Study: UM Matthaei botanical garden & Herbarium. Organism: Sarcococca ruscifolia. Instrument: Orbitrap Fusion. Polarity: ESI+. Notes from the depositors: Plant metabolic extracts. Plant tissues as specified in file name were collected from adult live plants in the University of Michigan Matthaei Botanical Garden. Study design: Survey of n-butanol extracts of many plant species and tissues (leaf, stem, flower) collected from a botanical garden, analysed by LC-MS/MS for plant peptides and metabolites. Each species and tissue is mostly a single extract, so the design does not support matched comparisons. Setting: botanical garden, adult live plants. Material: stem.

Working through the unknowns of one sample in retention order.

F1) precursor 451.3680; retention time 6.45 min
strong (>30%): 122.0600 [C7H8NO+] 451.3673 [precursor]
medium (5-30%): 81.0703 [C6H9+] 107.0857 [C8H11+] 135.1167 [C10H15+] 191.1791 [C14H23+] 285.2570 [C21H33+] 406.3095 [C28H40NO+]
weak (<5%): 95.0858 [C7H11+] 109.1012 [C8H13+] 121.1012 [C9H13+] 149.1323 [C11H17+] 163.1476 [C12H19+] 165.1636 [C12H21+] 175.1477 [C13H19+] 189.1634 [C14H21+] 203.1790 [C15H23+] 217.1949 [C16H25+]
-> Tentatively Epipachysamine D, CC(C1CCC2C3CCC4CC(NC(=O)c5ccccc5)CCC4(C)C3CCC21C)N(C)C (C30H46N2O, [M+H]+). Likely class: Steroids and steroid derivatives. (p = 0.52).
Structure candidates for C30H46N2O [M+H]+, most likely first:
  Epipachysamine D, CC(C1CCC2C3CCC4CC(NC(=O)c5ccccc5)CCC4(C)C3CCC21C)N(C)C (0.52)
  CC(NC(=O)c1ccccc1)C1CCC2C3CCC4CC(N(C)C)CCC4(C)C3CCC12C (0.08)
  not listed (0.40)

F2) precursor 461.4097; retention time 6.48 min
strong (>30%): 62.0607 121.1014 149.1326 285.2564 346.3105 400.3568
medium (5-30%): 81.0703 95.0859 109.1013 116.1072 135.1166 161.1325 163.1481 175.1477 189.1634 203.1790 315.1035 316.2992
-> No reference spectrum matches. No formula scored well. Low-mass fragments fit 163.1481 C12H19+, 161.1325 C12H17+, 149.1326 C11H17+, 135.1166 C10H15+, 121.1014 C9H13+, 116.1072 C6H14NO+, 109.1013 C8H13+, 95.0859 C7H11+.

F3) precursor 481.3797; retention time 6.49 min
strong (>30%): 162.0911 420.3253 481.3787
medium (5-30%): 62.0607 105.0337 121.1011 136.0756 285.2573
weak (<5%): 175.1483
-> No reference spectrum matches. No formula scored well. Low-mass fragments fit 136.0756 C8H10NO+, 121.1011 C9H13+. Commonly read as 136.0756 (tyrosine immonium), though other structures fit.

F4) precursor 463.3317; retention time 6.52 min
strong (>30%): 105.0337 [C7H5O+] 463.3312 [precursor]
medium (5-30%): 226.0858 [C14H12NO2+] 240.1016 [C15H14NO2+] 400.2631 [C28H34NO+] 418.2733 [C28H36NO2+]
weak (<5%): 81.0705 95.0858 [C7H11+] 97.1014 [C7H13+] 109.1012 123.1169 [C9H15+] 149.1324 208.0754 [C14H10NO+] 214.0861 [C13H12NO2+] 279.2091 297.2202 [C21H29O+] 322.1793 [C21H24NO2+] 350.2098
-> Best ion formula, uncertain: C30H43N2O2+. Likely class: Steroids and steroid derivatives. (p = 0.60).
Structure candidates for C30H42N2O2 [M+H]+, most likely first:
  Axillaridine A, CC(C1CCC2C3CCC4C(=O)C(NC(=O)c5ccccc5)=CCC4(C)C3CCC21C)N(C)C (0.21)
  not listed (0.79)

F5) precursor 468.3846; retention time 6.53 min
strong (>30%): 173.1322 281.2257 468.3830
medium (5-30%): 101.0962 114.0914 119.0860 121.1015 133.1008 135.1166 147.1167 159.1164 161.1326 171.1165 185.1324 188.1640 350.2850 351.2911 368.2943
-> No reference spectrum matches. No formula scored well. Low-mass fragments fit 173.1322 C13H17+, 171.1165 C13H15+, 161.1326 C12H17+, 159.1164 C12H15+, 147.1167 C11H15+, 135.1166 C10H15+, 133.1008 C10H13+, 121.1015 C9H13+, 114.0914 C6H12NO+, 101.0962 C6H13O+.

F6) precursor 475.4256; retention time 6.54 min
strong (>30%): 475.4249 [precursor]
medium (5-30%): 121.1008 [C9H13+] 175.1483 [C13H19+] 285.2572 [C21H33+] 316.2990 [C22H38N+] 444.3849
weak (<5%): 81.0704 [C6H9+] 95.0860 [C7H11+] 100.0761 [C5H10NO+] 123.1171 [C9H15+] 135.1169 [C10H15+] 149.1324 [C11H17+] 160.1331 [C8H18NO2+] 189.1643 [C14H21+] 334.2372 360.2523 373.2836 434.3271
-> Best ion formula, uncertain: C30H55N2O2+. (p = 0.51)

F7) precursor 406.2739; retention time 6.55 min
strong (>30%): 97.0651 [C6H9O+]
medium (5-30%): 69.0705 [C5H9+] 119.0855 [C9H11+] 337.6900 406.2708 [precursor]
weak (<5%): 175.1483 218.1189 310.2166 388.2662
-> Best ion formula, uncertain: C27H36NO2+. This ion alone may not settle the call. (p = 0.74)

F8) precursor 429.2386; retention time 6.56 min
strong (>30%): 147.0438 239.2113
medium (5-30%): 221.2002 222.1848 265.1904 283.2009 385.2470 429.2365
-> Best ion formula, uncertain: C27H34NaO3+. This ion alone may not settle the call.

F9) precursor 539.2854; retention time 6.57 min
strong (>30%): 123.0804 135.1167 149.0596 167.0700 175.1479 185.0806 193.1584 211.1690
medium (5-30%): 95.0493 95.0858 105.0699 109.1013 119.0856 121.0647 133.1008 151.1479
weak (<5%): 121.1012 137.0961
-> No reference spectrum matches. Candidate ion formulas, none certain: C28H43O10+ (score 0.34, explains 100%). Low-mass fragments fit 151.1479 C11H19+, 135.1167 C10H15+, 133.1008 C10H13+, 123.0804 C8H11O+, 121.0647 C8H9O+, 119.0856 C9H11+, 109.1013 C8H13+, 105.0699 C8H9+, 95.0858 C7H11+, 95.0493 C6H7O+.

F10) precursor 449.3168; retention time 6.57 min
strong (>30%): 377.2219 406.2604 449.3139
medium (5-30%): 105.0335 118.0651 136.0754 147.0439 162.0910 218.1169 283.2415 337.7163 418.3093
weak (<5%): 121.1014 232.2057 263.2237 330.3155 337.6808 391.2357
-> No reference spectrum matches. Candidate ion formulas, none certain: C29H41N2O2+ (score 0.16, explains 85%). Low-mass fragments fit 162.0910 C10H12NO+, 136.0754 C8H10NO+, 121.1014 C9H13+, 118.0651 C8H8N+. Commonly read as 136.0754 (tyrosine immonium), though other structures fit.

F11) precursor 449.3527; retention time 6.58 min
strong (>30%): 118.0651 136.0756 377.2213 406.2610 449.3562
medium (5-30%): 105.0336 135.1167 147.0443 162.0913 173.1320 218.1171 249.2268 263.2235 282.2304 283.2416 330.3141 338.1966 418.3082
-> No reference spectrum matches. No formula scored well. Low-mass fragments fit 173.1320 C13H17+, 136.0756 C8H10NO+, 135.1167 C10H15+, 118.0651 C8H8N+. Commonly read as 136.0756 (tyrosine immonium), though other structures fit.

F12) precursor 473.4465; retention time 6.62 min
strong (>30%): 473.4456 [precursor]
medium (5-30%): 135.1166 [C10H15+] 144.1381 [C8H18NO+] 285.2569 [C21H33+] 330.3146 [C23H40N+] 428.3878 [C29H50NO+]
weak (<5%): 81.0703 [C6H9+] 95.0858 [C7H11+] 107.0853 [C8H11+] 109.1013 [C8H13+] 121.1011 [C9H13+] 147.1161 [C11H15+] 149.1323 [C11H17+] 161.1319 [C12H17+] 163.1480 [C12H19+] 175.1484 [C13H19+] 189.1641 [C14H21+] 203.1791 [C15H23+]
-> Best ion formula, uncertain: C31H57N2O+. (p = 0.51)

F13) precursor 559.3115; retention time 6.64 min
strong (>30%): 109.1013 [C8H13+] 119.0855 [C9H11+] 135.1167 [C10H15+] 175.1479 [C13H19+] 193.1584 [C13H21O+] 211.1689 [C13H23O2+]
medium (5-30%): 57.0705 [C4H9+] 83.0860 [C6H11+] 95.0860 [C7H11+] 101.0963 [C6H13O+] 121.1012 [C9H13+] 127.0390 [C6H7O3+] 133.1010 [C10H13+] 137.0958 [C9H13O+] 151.1482 [C11H19+] 213.0386 [C9H9O6+] 231.0494 [C9H11O7+] 249.0593
-> Best ion formula, uncertain: C28H47O11+. This ion alone may not settle the call. (p = 0.61)

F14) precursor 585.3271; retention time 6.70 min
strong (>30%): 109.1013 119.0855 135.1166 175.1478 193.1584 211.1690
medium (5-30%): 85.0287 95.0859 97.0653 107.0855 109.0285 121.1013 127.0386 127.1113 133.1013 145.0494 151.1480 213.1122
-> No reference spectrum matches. Candidate ion formulas, none certain: C30H49O11+ (score 0.39, explains 97%). Low-mass fragments fit 151.1480 C11H19+, 145.0494 C6H9O4+, 135.1166 C10H15+, 133.1013 C10H13+, 127.1113 C8H15O+, 127.0386 C6H7O3+, 121.1013 C9H13+, 119.0855 C9H11+, 109.1013 C8H13+, 109.0285 C6H5O2+, 107.0855 C8H11+, 95.0859 C7H11+, 85.0287 C4H5O2+.

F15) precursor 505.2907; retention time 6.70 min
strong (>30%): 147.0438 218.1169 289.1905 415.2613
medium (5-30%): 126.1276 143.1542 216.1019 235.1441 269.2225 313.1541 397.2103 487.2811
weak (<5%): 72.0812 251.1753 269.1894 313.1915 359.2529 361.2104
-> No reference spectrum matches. No formula scored well. Losses from the precursor: H2O to 487.2811. Low-mass fragments fit 143.1542 C8H19N2+, 126.1276 C8H16N+.
